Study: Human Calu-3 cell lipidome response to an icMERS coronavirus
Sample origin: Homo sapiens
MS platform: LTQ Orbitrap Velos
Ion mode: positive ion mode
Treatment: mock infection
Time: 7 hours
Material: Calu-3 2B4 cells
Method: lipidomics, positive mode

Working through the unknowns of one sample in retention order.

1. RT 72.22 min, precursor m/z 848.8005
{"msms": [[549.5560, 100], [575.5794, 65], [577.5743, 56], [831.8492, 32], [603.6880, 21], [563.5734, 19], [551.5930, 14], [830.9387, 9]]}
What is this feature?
Tentative composition C54H106NO5+. This scan alone may not settle the call.

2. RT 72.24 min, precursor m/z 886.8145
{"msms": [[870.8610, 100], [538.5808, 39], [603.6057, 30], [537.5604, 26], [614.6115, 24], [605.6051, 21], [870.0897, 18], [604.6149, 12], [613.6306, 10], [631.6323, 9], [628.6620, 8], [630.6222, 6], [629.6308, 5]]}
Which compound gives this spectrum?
Tentative composition C57H108NO5+. This scan alone may not settle the call.

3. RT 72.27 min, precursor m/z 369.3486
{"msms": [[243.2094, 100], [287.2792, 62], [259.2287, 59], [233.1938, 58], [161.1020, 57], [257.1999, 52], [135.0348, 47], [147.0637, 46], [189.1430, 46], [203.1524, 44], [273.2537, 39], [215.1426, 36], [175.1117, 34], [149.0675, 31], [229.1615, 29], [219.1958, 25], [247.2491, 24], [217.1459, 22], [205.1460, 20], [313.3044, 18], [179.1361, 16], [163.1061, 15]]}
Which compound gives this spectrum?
Tentative composition C27H45+. Some main peaks are unassigned, so the spectrum may be mixed.

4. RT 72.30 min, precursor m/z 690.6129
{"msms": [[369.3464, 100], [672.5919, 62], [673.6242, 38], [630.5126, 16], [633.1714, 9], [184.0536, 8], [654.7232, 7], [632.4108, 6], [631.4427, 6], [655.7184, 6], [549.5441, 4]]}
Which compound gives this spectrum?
Tentative composition C47H80NO2+.

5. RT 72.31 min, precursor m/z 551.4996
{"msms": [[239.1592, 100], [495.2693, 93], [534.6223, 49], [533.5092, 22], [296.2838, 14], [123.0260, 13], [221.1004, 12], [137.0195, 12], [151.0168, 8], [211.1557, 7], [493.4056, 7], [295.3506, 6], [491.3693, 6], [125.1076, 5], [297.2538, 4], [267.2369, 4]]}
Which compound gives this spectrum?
The ion is C35H67O4+. This scan alone may not settle the call.

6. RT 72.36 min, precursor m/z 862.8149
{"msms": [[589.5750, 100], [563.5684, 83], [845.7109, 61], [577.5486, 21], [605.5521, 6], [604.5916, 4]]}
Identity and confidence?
Tentative composition C55H108NO5+.

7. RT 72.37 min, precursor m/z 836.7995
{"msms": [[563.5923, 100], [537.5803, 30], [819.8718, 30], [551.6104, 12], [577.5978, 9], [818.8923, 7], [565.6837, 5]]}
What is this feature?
Tentative composition C53H106NO5+.

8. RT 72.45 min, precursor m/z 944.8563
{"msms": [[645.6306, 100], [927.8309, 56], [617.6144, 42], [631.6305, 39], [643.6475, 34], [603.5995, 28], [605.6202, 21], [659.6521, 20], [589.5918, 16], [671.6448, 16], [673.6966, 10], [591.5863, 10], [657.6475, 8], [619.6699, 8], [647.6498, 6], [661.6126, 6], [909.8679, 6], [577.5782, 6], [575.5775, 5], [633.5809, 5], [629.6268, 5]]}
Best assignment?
Tentative composition C60H114NO6+.
